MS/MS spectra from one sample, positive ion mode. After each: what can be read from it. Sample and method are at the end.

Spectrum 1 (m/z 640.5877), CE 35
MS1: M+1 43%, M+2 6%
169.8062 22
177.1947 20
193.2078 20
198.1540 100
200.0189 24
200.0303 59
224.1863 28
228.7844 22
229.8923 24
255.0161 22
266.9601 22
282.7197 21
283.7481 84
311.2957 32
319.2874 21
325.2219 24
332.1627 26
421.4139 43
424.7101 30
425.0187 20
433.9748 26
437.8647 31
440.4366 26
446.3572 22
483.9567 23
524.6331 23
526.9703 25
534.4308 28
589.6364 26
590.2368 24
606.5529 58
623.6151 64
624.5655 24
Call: Ion formula probably C39H78NO5+. Some main peaks are unassigned, so the spectrum may be mixed. Eluted at 14.9 min.

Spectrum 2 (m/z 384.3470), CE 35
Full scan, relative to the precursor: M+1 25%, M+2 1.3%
338.3418 100 C22H44NO+
Call: Ion formula probably C23H46NO3+. A better scan would help confirm this. Eluted at 15.0 min.

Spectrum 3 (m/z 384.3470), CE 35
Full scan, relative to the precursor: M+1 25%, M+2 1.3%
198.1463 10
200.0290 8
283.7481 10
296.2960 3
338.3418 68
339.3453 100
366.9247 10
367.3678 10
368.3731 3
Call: Ion formula probably C23H46NO3+. Some main peaks are unassigned, so the spectrum may be mixed. Eluted at 15.0 min.

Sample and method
Acquired on: Thermo LTQ XL
Method: reversed phase C18 UPLC, LTQ XL
Run type: pooled QC
Sample: chromatography: Reversed phase; ACQUITY UPLC BEH C18 (50 x 2.1mm,1.7um); material: Lung
Title: Tissue Lipidomic Profiling for Detection of Non-Small Cell Lung Cancer
